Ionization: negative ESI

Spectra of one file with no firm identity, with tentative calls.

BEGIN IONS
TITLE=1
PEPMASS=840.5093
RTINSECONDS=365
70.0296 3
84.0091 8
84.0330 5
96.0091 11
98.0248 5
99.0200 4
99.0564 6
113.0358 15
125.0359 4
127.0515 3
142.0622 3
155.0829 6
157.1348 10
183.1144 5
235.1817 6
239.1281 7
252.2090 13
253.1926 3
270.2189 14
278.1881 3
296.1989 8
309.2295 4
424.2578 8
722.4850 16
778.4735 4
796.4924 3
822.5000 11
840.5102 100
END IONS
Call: Precursor loses H2O to 822.5000. Low-mass fragments fit 157.1348 C8H17N2O-, 155.0829 C7H11N2O2-, 142.0622 C5H8N3O2-, 127.0515 C5H7N2O2-, 125.0359 C5H5N2O2-, 113.0358 C4H5N2O2-, 99.0564 C4H7N2O-, 99.0200 C3H3N2O2-, 98.0248 C4H4NO2-, 96.0091 C4H2NO2-, 84.0091 C3H2NO2-, 70.0296 C3H4NO-.

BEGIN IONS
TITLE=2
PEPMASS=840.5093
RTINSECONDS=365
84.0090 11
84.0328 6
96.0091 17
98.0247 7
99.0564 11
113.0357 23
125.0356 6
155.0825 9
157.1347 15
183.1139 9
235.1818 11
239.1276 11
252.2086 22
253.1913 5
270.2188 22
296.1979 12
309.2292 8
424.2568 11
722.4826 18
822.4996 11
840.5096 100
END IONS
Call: Precursor loses H2O to 822.4996. Low-mass fragments fit 157.1347 C8H17N2O-, 155.0825 C7H11N2O2-, 125.0356 C5H5N2O2-, 113.0357 C4H5N2O2-, 99.0564 C4H7N2O-, 98.0247 C4H4NO2-, 96.0091 C4H2NO2-, 84.0090 C3H2NO2-.

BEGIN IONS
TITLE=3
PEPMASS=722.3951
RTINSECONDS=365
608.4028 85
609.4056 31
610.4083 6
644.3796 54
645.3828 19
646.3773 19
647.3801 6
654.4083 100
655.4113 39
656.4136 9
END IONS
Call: Tentative composition C33H57N5NaO11-. This ion alone may not settle the call. Confidence 0.90.
Fragment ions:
- 654.4083 C32H56N5O9- (loss of CHNaO2)
- 608.4028 C31H54N5O7-

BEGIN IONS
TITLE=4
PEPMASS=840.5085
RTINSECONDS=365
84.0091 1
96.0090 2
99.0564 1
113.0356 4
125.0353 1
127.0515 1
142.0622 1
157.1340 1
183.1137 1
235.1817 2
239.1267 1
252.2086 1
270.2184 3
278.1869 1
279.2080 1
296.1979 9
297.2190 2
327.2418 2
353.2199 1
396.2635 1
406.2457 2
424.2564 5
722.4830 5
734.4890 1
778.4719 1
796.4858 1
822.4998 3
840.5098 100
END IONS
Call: Precursor loses H2O to 822.4998. Low-mass fragments fit 142.0622 C5H8N3O2-, 127.0515 C5H7N2O2-, 125.0353 C5H5N2O2-, 113.0356 C4H5N2O2-, 99.0564 C4H7N2O-, 96.0090 C4H2NO2-, 84.0091 C3H2NO2-.

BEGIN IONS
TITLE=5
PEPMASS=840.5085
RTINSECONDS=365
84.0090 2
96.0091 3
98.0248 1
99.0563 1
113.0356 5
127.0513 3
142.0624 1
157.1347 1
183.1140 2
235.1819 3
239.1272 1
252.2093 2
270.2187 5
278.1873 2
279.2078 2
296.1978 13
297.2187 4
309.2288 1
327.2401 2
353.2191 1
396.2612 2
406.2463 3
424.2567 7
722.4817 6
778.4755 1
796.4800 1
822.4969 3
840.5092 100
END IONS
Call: Precursor loses H2O to 822.4969. Low-mass fragments fit 157.1347 C8H17N2O-, 142.0624 C5H8N3O2-, 127.0513 C5H7N2O2-, 113.0356 C4H5N2O2-, 99.0563 C4H7N2O-, 98.0248 C4H4NO2-, 96.0091 C4H2NO2-, 84.0090 C3H2NO2-.

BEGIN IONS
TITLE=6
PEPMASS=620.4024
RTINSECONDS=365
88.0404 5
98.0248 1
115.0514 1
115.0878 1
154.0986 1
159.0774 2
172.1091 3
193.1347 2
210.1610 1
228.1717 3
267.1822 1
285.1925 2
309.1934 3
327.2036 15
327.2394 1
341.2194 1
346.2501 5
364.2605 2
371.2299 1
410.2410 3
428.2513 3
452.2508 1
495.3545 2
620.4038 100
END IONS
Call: Tentative composition C32H54N5O7-. Confidence 0.58.
Fragment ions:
- 620.4038 C32H54N5O7- precursor
- 495.3545 C26H47N4O5-
- 452.2508 C21H34N5O6-
- 428.2513 C19H34N5O6-
- 410.2410 C19H32N5O5-
- 371.2299 C17H31N4O5-
- 364.2605 C20H34N3O3-
- 346.2501 C20H32N3O2-
- 341.2194 C16H29N4O4-
- 327.2394 C16H31N4O3-
- 327.2036 C15H27N4O4-
- 309.1934 C15H25N4O3-
- 285.1925 C13H25N4O3-
- 228.1717 C11H22N3O2-
- 210.1610 C11H20N3O-
- 193.1347 C11H17N2O-
- 172.1091 C7H14N3O2-
- 159.0774 C6H11N2O3-
- 154.0986 C7H12N3O-
- 115.0878 C5H11N2O-
- 115.0514 C4H7N2O2-
- 98.0248 C4H4NO2-
- 88.0404 C3H6NO2-

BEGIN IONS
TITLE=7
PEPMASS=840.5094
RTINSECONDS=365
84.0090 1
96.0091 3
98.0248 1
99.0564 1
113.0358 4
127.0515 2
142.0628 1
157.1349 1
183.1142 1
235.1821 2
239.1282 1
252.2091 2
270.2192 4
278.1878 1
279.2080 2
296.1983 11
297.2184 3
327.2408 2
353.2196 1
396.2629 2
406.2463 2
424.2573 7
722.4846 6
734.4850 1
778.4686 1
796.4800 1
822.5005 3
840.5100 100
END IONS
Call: Precursor loses H2O to 822.5005. Low-mass fragments fit 157.1349 C8H17N2O-, 127.0515 C5H7N2O2-, 113.0358 C4H5N2O2-, 99.0564 C4H7N2O-, 98.0248 C4H4NO2-, 96.0091 C4H2NO2-, 84.0090 C3H2NO2-.

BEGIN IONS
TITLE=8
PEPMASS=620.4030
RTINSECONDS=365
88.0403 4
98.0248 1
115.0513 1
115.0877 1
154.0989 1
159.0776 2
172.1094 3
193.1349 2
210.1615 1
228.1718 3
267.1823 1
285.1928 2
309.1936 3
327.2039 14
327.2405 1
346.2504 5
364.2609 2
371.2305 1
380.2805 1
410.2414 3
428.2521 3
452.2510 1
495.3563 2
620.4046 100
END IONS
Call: Tentative composition C32H54N5O7-. Confidence 0.58.
Fragment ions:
- 620.4046 C32H54N5O7- precursor
- 495.3563 C26H47N4O5-
- 452.2510 C21H34N5O6-
- 428.2521 C19H34N5O6-
- 410.2414 C19H32N5O5-
- 380.2805 C22H38NO4-
- 371.2305 C17H31N4O5-
- 364.2609 C20H34N3O3-
- 346.2504 C20H32N3O2-
- 327.2405 C16H31N4O3-
- 327.2039 C15H27N4O4-
- 309.1936 C15H25N4O3-
- 285.1928 C13H25N4O3-
- 228.1718 C11H22N3O2-
- 210.1615 C11H20N3O-
- 193.1349 C11H17N2O-
- 172.1094 C7H14N3O2-
- 159.0776 C6H11N2O3-
- 154.0989 C7H12N3O-
- 115.0877 C5H11N2O-
- 115.0513 C4H7N2O2-
- 98.0248 C4H4NO2-
- 88.0403 C3H6NO2-

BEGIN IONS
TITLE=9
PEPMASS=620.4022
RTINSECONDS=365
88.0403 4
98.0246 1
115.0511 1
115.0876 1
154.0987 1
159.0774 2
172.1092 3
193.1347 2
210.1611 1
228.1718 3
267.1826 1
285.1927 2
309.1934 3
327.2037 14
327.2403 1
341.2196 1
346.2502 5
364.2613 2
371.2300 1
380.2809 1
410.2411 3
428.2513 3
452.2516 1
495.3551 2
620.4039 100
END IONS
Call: Tentative composition C32H54N5O7-. Confidence 0.58.
Fragment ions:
- 620.4039 C32H54N5O7- precursor
- 495.3551 C26H47N4O5-
- 452.2516 C21H34N5O6-
- 428.2513 C19H34N5O6-
- 410.2411 C19H32N5O5-
- 380.2809 C22H38NO4-
- 371.2300 C17H31N4O5-
- 364.2613 C20H34N3O3-
- 346.2502 C20H32N3O2-
- 341.2196 C16H29N4O4-
- 327.2403 C16H31N4O3-
- 327.2037 C15H27N4O4-
- 309.1934 C15H25N4O3-
- 285.1927 C13H25N4O3-
- 267.1826 C13H23N4O2-
- 228.1718 C11H22N3O2-
- 210.1611 C11H20N3O-
- 193.1347 C11H17N2O-
- 172.1092 C7H14N3O2-
- 159.0774 C6H11N2O3-
- 154.0987 C7H12N3O-
- 115.0876 C5H11N2O-
- 115.0511 C4H7N2O2-
- 98.0246 C4H4NO2-
- 88.0403 C3H6NO2-

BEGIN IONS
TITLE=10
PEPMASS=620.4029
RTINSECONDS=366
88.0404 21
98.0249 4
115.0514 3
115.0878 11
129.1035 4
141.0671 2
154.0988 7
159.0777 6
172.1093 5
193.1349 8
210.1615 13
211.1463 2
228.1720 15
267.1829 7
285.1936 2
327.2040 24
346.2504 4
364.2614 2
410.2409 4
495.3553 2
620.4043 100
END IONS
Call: Ion C32H54N5O7-, likely [M-H]- of C32H55N5O7; structure open. Confidence 0.86.
Fragment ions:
- 620.4043 C32H54N5O7- precursor
- 495.3553 C26H47N4O5-
- 410.2409 C19H32N5O5-
- 364.2614 C20H34N3O3-
- 346.2504 C20H32N3O2-
- 327.2040 C15H27N4O4-
- 285.1936 C13H25N4O3-
- 267.1829 C13H23N4O2-
- 228.1720 C11H22N3O2-
- 211.1463 C11H19N2O2-
- 210.1615 C11H20N3O-
- 193.1349 C11H17N2O-
- 172.1093 C7H14N3O2-
- 159.0777 C6H11N2O3-
- 154.0988 C7H12N3O-
- 141.0671 C6H9N2O2-
- 129.1035 C6H13N2O-
- 115.0878 C5H11N2O-
- 115.0514 C4H7N2O2-
- 98.0249 C4H4NO2-
- 88.0404 C3H6NO2-

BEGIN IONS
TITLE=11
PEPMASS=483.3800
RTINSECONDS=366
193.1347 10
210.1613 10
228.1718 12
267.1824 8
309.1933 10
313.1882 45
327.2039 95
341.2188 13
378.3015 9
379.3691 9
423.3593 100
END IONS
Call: Tentative composition C27H51N2O5-.

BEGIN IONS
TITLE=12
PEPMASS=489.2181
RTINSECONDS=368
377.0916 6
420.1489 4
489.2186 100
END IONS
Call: Ion formula C32H29N2O3-; adduct and structure open. A better scan would help confirm this.

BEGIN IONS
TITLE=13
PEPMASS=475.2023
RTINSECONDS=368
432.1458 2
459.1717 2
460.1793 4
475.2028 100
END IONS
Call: Ion C31H27N2O3-, likely [M-H]- of C31H28N2O3; structure open. Confidence 0.78.
Fragment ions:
- 475.2028 C31H27N2O3- precursor
- 460.1793 C30H24N2O3-•
- 459.1717 C30H23N2O3- (loss of CH4)
Candidates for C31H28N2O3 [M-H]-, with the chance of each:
- CCN(CC)c1ccc2c(c1)Oc1cc(C)c(Nc3ccccc3)cc1C21OC(=O)c2ccccc21, p=22%
- not listed, p=78%

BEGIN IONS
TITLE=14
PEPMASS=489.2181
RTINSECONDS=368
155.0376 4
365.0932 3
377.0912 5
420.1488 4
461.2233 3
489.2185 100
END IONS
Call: Ion C32H29N2O3-, likely [M-H]- of C32H30N2O3; structure open. Likely class: Prenol lipids. A better scan would help confirm this. Confidence 0.89.
Fragment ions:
- 489.2185 C32H29N2O3- precursor
- 461.2233 C31H29N2O2- (loss of CO)
- 420.1488 C27H20N2O3-•
- 365.0932 C23H13N2O3-
Candidates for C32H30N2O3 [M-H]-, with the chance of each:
- Terrequinone A, C=CC(C)(C)c1[nH]c2ccccc2c1C1=C(O)C(CC=C(C)C)=C(c2c[nH]c3ccccc23)C(=O)C1=O, p=22%
- C=CC(C)(C)c1[nH]c2ccccc2c1C1=C(CC=C(C)C)C(O)=C(c2c[nH]c3ccccc23)C(=O)C1=O, p=6%
- C=CC(C)(C)n1cc(C2=C(O)C(=O)C(c3c[nH]c4ccccc34)=C(CC=C(C)C)C2=O)c2ccccc21 (in silico), p=5%
- not listed, p=67%

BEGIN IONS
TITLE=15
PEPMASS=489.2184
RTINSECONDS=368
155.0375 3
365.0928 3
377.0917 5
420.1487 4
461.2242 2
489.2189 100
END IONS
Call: Ion C32H29N2O3-, likely [M-H]- of C32H30N2O3; structure open. Likely class: Prenol lipids. A better scan would help confirm this. Confidence 0.89.
Fragment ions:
- 489.2189 C32H29N2O3- precursor
- 461.2242 C31H29N2O2- (loss of CO)
- 420.1487 C27H20N2O3-•
- 365.0928 C23H13N2O3-
Candidates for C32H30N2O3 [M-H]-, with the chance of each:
- Terrequinone A, C=CC(C)(C)c1[nH]c2ccccc2c1C1=C(O)C(CC=C(C)C)=C(c2c[nH]c3ccccc23)C(=O)C1=O, p=22%
- C=CC(C)(C)c1[nH]c2ccccc2c1C1=C(CC=C(C)C)C(O)=C(c2c[nH]c3ccccc23)C(=O)C1=O, p=6%
- C=CC(C)(C)n1cc(C2=C(O)C(=O)C(c3c[nH]c4ccccc34)=C(CC=C(C)C)C2=O)c2ccccc21 (in silico), p=5%
- not listed, p=67%

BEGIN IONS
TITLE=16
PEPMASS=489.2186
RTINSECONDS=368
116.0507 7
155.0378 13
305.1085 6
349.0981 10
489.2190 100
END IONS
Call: Ion C32H29N2O3-, likely [M-H]- of C32H30N2O3; structure open. Likely class: Prenol lipids. A better scan would help confirm this. Confidence 0.91.
Fragment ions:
- 489.2190 C32H29N2O3- precursor
- 349.0981 C23H13N2O2-
- 305.1085 C22H13N2-
- 116.0507 C8H6N-
Candidates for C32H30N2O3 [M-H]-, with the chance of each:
- Terrequinone A, C=CC(C)(C)c1[nH]c2ccccc2c1C1=C(O)C(CC=C(C)C)=C(c2c[nH]c3ccccc23)C(=O)C1=O, p=25%
- C=CC(C)(C)c1[nH]c2ccccc2c1C1=C(CC=C(C)C)C(O)=C(c2c[nH]c3ccccc23)C(=O)C1=O, p=6%
- C=CC(C)(C)n1cc(C2=C(O)C(=O)C(c3c[nH]c4ccccc34)=C(CC=C(C)C)C2=O)c2ccccc21 (in silico), p=6%
- not listed, p=63%

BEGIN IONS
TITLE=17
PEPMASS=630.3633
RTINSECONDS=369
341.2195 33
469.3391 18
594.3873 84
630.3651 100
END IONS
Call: Ion C30H53ClN5O7-, likely [M+Cl]- of C30H53N5O7; structure open. Likely class: Peptidomimetics. Confidence 0.78.
Fragment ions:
- 630.3651 C30H53ClN5O7- precursor
- 594.3873 C30H52N5O7- (loss of HCl)
- 469.3391 C24H45N4O5-
- 341.2195 C16H29N4O4-
Candidates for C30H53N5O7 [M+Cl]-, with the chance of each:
- emericellamide C, CCCCCCCC1OC(=O)C(C)NC(=O)C(C)NC(=O)C(CC(C)C)NC(=O)C(C(C)C)NC(=O)CNC(=O)C1C, p=10%
- CCCCCCCC1OC(=O)C(CC(C)C)NC(=O)C(C(C)C)NC(=O)C(C)NC(=O)C(C)NC(=O)CNC(=O)C1C, p=9%
- emericellamide D, CCCCCCC(C)C1CC(=O)NCC(=O)NC(C(C)C)C(=O)NC(CC(C)C)C(=O)NC(C)C(=O)NC(C)C(=O)O1, p=7%
- CCCCC(C)C1CC(=O)NCC(=O)NC(C(C)C)C(=O)NC(CC(C)C)C(=O)NC(C)C(=O)NC(C(C)C)C(=O)O1, p=4%
- not listed, p=70%

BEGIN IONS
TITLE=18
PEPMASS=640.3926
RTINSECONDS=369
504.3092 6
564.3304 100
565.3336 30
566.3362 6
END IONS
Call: Ion formula C31H54N5O9-; adduct and structure open. This ion alone may not settle the call.

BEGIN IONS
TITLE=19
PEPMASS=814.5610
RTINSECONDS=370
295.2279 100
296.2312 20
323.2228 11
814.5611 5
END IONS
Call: Ion formula C44H81NO10P-; adduct and structure open. Likely class: Glycerophospholipids. A better scan would help confirm this. Confidence 0.91.
Fragment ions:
- 814.5611 C44H81NO10P- precursor
- 323.2228 C19H31O4-
- 295.2279 C18H31O3-
